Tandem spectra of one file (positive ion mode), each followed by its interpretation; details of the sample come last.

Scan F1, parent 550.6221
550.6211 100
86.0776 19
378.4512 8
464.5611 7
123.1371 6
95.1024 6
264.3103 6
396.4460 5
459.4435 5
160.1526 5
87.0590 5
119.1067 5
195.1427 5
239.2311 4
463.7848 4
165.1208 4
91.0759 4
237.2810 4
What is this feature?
By mass alone: 119.1067 C6H15O2+, 91.0759 C4H11O2+. tR 9.2 min.

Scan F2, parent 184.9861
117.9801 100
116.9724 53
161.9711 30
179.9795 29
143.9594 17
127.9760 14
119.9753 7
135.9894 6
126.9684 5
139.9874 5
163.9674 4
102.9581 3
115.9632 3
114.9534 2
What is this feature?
Reads as inorganic or metal-containing ion. tR 10.2 min.

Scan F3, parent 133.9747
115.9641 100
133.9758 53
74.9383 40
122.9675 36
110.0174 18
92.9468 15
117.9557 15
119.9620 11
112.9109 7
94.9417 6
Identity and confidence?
Reads as inorganic or metal-containing ion. tR 10.3 min.

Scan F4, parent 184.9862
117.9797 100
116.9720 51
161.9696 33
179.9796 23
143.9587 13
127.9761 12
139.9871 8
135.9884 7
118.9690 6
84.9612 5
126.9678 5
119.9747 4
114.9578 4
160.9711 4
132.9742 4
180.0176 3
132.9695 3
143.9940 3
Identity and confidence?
Reads as inorganic or metal-containing ion. tR 10.3 min.

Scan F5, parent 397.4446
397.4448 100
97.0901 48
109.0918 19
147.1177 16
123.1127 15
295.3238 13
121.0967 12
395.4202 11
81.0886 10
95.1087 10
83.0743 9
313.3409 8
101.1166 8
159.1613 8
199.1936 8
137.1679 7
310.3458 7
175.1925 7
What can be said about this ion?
By mass alone: 159.1613 C7H19N4+, 147.1177 C11H15+, 121.0967 C4H13N2O2+. tR 8.4 min.

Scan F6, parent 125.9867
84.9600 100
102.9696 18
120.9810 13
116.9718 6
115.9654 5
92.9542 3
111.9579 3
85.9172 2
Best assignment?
Probably not a sample metabolite as such: calcium adduct ion, CaC3H4NO2+. tR 10.3 min.

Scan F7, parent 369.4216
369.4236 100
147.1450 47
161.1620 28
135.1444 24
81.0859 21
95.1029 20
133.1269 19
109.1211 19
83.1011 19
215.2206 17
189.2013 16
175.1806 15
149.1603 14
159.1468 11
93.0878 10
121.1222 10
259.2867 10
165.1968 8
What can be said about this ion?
Unassigned. tR 9.1 min.

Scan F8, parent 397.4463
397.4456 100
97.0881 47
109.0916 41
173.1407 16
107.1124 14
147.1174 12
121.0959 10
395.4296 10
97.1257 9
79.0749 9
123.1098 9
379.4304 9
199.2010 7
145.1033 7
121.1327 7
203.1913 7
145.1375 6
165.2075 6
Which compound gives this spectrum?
By mass alone: 147.1174 C11H15+. tR 8.4 min.

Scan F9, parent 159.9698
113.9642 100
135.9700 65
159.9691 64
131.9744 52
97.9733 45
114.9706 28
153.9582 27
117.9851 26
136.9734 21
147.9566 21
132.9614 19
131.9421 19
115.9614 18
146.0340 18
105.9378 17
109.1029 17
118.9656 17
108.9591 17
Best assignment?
Tentative composition C4H2NO4S+. Much of the strong signal is not assigned to this ion. tR 10.3 min.

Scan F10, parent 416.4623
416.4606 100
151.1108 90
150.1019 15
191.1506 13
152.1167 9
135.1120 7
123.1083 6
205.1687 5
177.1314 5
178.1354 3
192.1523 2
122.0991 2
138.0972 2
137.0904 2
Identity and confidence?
By mass alone: 150.1019 C8H12N3+, 135.1120 C5H15N2O2+. tR 8.8 min.

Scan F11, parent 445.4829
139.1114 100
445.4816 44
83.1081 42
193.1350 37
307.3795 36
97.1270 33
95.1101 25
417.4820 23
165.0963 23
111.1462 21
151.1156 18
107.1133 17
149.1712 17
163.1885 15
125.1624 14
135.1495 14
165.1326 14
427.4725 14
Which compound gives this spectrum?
Losses from the precursor: H2O to 427.4725. tR 8.3 min.

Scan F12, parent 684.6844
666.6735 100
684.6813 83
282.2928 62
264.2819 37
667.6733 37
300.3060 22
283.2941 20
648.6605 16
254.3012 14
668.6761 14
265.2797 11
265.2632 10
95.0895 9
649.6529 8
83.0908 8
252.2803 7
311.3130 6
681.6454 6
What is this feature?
Tentative formulas, best first: C43H90NO4+ 0.65. If right, neutral C43H89NO4, [M+H]+. Assuming C43H90NO4+: fragment formulas: 666.6735 C43H88NO3+, 649.6529 C43H85O3+. Losses from the precursor: H2O to 666.6735, 2 H2O to 648.6605. tR 9.9 min.

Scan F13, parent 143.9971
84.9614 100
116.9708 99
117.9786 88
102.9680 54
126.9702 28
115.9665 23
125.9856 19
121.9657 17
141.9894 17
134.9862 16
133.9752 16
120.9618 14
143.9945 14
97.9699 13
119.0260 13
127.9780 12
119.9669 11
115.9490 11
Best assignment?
Reads as inorganic or metal-containing ion. tR 10.3 min.

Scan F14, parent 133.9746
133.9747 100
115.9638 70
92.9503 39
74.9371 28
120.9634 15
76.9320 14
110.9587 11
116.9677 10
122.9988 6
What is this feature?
Reads as inorganic or metal-containing ion. tR 10.3 min.

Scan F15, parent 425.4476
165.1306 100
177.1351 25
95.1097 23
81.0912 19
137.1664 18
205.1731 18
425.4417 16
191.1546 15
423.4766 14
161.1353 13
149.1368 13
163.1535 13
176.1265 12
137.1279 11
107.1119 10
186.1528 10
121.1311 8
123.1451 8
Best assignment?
Unknown. tR 8.5 min.

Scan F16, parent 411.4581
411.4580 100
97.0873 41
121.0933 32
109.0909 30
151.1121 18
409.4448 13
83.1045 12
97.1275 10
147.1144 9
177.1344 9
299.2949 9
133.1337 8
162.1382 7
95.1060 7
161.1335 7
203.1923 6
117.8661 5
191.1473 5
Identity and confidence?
By mass alone: 151.1121 C10H15O+, 133.1337 C6H17N2O+. tR 8.8 min.

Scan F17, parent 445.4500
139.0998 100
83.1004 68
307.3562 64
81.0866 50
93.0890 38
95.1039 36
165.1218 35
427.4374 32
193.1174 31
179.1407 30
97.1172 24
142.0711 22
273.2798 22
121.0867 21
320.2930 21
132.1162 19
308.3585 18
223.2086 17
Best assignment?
Losses from the precursor: H2O to 427.4374. By mass alone: 121.0867 C5H13O3+. tR 9.1 min.

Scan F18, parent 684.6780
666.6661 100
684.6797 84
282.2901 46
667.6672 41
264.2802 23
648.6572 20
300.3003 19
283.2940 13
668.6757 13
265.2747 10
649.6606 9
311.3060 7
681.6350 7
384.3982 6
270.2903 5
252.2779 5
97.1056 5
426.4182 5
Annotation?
Losses from the precursor: H2O to 666.6661, 2 H2O to 648.6572. tR 10.0 min.

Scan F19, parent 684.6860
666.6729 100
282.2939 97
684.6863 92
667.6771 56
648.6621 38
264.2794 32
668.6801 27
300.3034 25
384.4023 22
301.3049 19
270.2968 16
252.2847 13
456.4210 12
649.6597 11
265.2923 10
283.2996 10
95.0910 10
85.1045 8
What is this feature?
Tentative composition C43H90NO4+. tR 9.9 min.

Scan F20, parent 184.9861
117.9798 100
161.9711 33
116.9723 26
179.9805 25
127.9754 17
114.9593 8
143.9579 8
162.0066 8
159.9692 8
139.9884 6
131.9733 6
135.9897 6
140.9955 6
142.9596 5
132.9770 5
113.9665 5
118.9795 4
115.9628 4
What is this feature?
Reads as inorganic or metal-containing ion. tR 10.3 min.

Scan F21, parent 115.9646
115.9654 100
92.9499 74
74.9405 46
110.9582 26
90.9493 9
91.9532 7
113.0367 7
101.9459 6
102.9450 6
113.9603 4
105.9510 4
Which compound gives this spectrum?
Reads as inorganic or metal-containing ion. tR 10.3 min.

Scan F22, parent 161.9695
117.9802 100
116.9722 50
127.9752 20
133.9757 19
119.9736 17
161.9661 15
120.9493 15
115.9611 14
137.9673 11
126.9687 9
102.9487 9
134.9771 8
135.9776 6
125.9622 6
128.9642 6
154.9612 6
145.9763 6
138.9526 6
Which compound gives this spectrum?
Reads as inorganic or metal-containing ion. tR 10.3 min.

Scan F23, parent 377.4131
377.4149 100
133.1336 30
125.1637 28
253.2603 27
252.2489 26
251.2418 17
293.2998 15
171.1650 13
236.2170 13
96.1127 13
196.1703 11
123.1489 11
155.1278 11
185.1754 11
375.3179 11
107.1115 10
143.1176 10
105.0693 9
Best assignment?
By mass alone: 133.1336 C6H17N2O+, 105.0693 C8H9+. tR 8.3 min.

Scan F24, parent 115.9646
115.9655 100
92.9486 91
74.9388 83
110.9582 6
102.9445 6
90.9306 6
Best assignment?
Reads as inorganic or metal-containing ion. tR 10.2 min.

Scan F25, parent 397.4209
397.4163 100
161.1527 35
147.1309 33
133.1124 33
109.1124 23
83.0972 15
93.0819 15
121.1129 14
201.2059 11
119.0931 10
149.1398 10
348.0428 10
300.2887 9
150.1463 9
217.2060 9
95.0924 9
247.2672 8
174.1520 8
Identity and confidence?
By mass alone: 161.1527 C9H21O2+, 149.1398 C5H17N4O+. tR 9.7 min.

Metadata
Organism or sample type: Homo sapiens
Instrument: maXis
Preparation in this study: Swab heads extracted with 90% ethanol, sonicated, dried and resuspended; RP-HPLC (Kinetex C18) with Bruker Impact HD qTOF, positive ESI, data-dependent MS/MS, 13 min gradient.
Method: RP C18 LC-MS/MS positive, maXis qTOF
Material: feces (swab extract)
Extract: 90% ethanol
Data set: AMG 500 antibiotics 09222016
Keywords: Fecal, American Gut, antibiotic
